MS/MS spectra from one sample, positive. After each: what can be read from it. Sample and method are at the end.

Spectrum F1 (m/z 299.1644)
253.195  100
155.086  86 = C12H11+ (C7H12O3 lost)
299.165  65 = C19H23O3+ (precursor)
253.159  54 = C18H21O+ (CH2O2 lost)
211.149  39 = C16H19+ (C3H4O3 lost)
197.133  37 = C15H17+ (C4H6O3 lost)
133.102  26 = C10H13+ (C9H10O3 lost)
145.102  25 = C11H13+ (C8H10O3 lost)
107.086  24 = C8H11+ (C11H12O3 lost)
159.117  22 = C12H15+ (C7H8O3 lost)
255.211  21
254.199  21
95.086  19 = C7H11+
131.086  19 = C10H11+ (C9H12O3 lost)
Identity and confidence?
The ion is C19H23O3+. Confidence 1.00. RT = 4.0 min.
Ranked candidates for C19H22O3 [M+H]+: CC(=O)c1ccc2c(c1)C1C(=O)OCC3(C)CCCC2(C)C13 0.07; CC(C)c1ccc2c(c1)C(=O)CC1C3(C)CCCC21OC3=O 0.04; none of these 0.89

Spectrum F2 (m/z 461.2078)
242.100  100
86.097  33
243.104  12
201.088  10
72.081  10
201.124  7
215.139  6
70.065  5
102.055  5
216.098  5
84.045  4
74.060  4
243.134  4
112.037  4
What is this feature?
Fragments with one fitting formula: 102.055 C4H8NO2+, 86.097 C5H12N+, 72.081 C4H10N+, 70.065 C4H8N+. RT = 0.6 min

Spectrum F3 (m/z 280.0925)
221.019  100 = C5H11NaO6P+ (C3H9N lost)
104.107  77 = C5H14NO+ choline
280.093  38 = C8H20NNaO6P+ (precursor)
214.007  20
86.097  15 = C5H12N+ (C3H8NaO6P lost)
169.986  7
234.962  7
216.951  6
134.019  6
222.022  6
105.111  5
164.930  5
144.048  4
84.960  4
Annotation?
[M+Na]+ of C8H20NO6P, probably Glycero-3-phosphocholine, C[N+](C)(C)CCOP(=O)([O-])OCC(O)CO. This ion alone may not settle the call. Confidence 0.85. RT = 0.3 min

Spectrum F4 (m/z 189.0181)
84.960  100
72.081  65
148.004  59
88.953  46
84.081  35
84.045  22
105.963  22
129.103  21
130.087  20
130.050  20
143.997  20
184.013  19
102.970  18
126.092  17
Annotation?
Probably not a sample metabolite as such: calcium adduct ion, CaC4H9N2O4+. Confidence 0.54. RT = 0.3 min

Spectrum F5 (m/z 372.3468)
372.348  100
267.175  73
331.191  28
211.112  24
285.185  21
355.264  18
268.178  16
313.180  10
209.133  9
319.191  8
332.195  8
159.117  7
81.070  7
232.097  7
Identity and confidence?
Fragments with one fitting formula: 159.117 C12H15+, 81.070 C6H9+. RT = 3.2 min

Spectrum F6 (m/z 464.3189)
149.097  100 = C10H13O+
75.027  90 = C3H7S+
464.320  80 = C27H46NO3S+ (precursor)
395.295  65 = C27H39O2+ (H7NOS lost)
189.128  58 = C13H17O+
413.306  48 = C27H41O3+ (H5NS lost)
145.102  45 = C11H13+
309.258  42 = C23H33+ (C4H13NO3S lost)
92.053  36 = C3H10NS+
95.086  25 = C7H11+
126.023  25 = C2H8NO3S+
81.070  24 = C6H9+
149.133  24 = C11H17+
150.100  22
What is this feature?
C27H46NO3S+; most likely C27H45NO3S as [M+H]+. No structure assigned. This scan alone may not settle the call. Confidence 0.70. RT = 4.9 min.
Ranked candidates for C27H45NO3S [M+H]+: CSCCNC(=O)CCC(C)C1CCC2C3CCC4CC(O)CCC4(C)C3CC(=O)C12C (in silico) 0.14; none of these 0.86

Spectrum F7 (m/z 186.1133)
126.092  100 = C7H12NO+ (C2H4O2 lost)
186.113  35 = C9H16NO3+ (precursor)
126.055  26 = C6H8NO2+ (C3H8O lost)
88.022  18
84.960  18
83.086  14 = C6H11+ (C3H5NO3 lost)
144.066  13 = C6H10NO3+ (C3H6 lost)
86.097  12 = C5H12N+ (C4H4O3 lost)
84.045  12 = C4H6NO+ (C5H10O2 lost)
127.095  7
55.055  6 = C4H7+ (C5H9NO3 lost)
98.060  6 = C5H8NO+ (C4H8O2 lost)
140.108  6 = C8H14NO+ (CH2O2 lost)
138.056  6 = C7H8NO2+ (C2H8O lost)
Identity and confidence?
C9H16NO3+; most likely C9H15NO3 as [M+H]+. No structure assigned. Confidence 0.77. RT = 2.2 min

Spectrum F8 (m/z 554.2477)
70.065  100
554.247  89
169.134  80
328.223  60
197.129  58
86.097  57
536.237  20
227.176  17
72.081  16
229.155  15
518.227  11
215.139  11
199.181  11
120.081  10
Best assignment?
Neutral losses: H2O to 536.237, 2 H2O to 518.227. Fragments with one fitting formula: 169.134 C9H17N2O+, 120.081 C8H10N+, 86.097 C5H12N+, 72.081 C4H10N+, 70.065 C4H8N+. Candidate ion formulas, none certain: C27H37N3NaO8+ (91% of fragment height). RT = 3.0 min

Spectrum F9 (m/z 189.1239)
72.081  100 = C4H10N+ (C4H7NO3 lost)
84.960  52
130.050  26 = C5H8NO3+ (C3H9N lost)
88.953  23
84.081  20 = C5H10N+ (C3H7NO3 lost)
126.092  17 = C7H12NO+ (CH5NO2 lost)
118.087  16 = C5H12NO2+ (C3H5NO lost)
105.963  16
84.045  14 = C4H6NO+ (C4H11NO2 lost)
143.997  12
102.970  11
148.004  10
102.055  10 = C4H8NO2+ (C4H9NO lost)
130.087  9 = C6H12NO2+ (C2H5NO lost)
Best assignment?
C8H17N2O3+; most likely C8H16N2O3 as [M+H]+. No structure assigned. Confidence 0.89. RT = 0.3 min.
Ranked candidates for C8H16N2O3 [M+H]+: Ala-Val, CC(N)C(=O)NC(C(=O)O)C(C)C 0.15; Val-L-Ala, CC(NC(=O)C(N)C(C)C)C(=O)O 0.14; none of these 0.71

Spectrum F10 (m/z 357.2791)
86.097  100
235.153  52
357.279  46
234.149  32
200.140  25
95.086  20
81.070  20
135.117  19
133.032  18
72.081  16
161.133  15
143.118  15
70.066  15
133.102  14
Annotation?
Fragments with one fitting formula: 161.133 C12H17+, 143.118 C7H15N2O+, 135.117 C10H15+, 133.102 C10H13+, 95.086 C7H11+, 86.097 C5H12N+, 81.070 C6H9+, 72.081 C4H10N+, 70.066 C4H8N+. RT = 2.3 min

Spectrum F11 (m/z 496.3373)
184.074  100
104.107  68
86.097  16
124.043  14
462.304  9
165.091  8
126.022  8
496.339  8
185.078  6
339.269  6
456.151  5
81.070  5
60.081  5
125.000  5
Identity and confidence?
Fragments with one fitting formula: 104.107 C5H14NO+, 86.097 C5H12N+, 81.070 C6H9+. RT = 4.5 min

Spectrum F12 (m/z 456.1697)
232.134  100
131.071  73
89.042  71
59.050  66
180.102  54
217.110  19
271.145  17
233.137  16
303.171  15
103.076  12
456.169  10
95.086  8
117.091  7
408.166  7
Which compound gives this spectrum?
Fragments with one fitting formula: 131.071 C6H11O3+, 117.091 C6H13O2+, 103.076 C5H11O2+, 95.086 C7H11+, 59.050 C3H7O+. RT = 3.6 min

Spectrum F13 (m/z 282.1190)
229.071  100 = C10H13O6+ (2 H2O + NH3 lost)
157.050  36 = C7H9O4+ (C3H11NO4 lost)
185.045  33 = C8H9O5+ (C2H11NO3 lost)
120.081  32
86.097  31
110.071  30
183.030  30 = C8H7O5+ (C2H13NO3 lost)
70.065  28
155.034  26 = C7H7O4+ (C3H13NO4 lost)
136.076  26
72.081  23
157.013  21
196.098  20
139.003  19
Best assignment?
The ion is C10H20NO8+. This scan alone may not settle the call. Confidence 0.91. RT = 1.3 min

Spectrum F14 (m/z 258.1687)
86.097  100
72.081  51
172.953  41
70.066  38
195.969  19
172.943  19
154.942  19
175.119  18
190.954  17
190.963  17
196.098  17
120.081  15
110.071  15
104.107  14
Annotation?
Fragments with one fitting formula: 110.071 C5H8N3+, 104.107 C5H14NO+, 86.097 C5H12N+, 72.081 C4H10N+, 70.066 C4H8N+. RT = 1.4 min

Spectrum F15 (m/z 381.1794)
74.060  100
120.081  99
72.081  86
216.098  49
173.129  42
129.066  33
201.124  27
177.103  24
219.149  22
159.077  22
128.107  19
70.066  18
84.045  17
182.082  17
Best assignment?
Fragments with one fitting formula: 173.129 C8H17N2O2+, 159.077 C6H11N2O3+, 129.066 C5H9N2O2+, 128.107 C7H14NO+, 120.081 C8H10N+, 84.045 C4H6NO+, 74.060 C3H8NO+, 72.081 C4H10N+, 70.066 C4H8N+. RT = 1.4 min

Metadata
Species: Mus musculus
MS platform: Q-Exactive
Material: feces
Genotype: Apoe knockout
Title: ApoEKO IHC mousegut
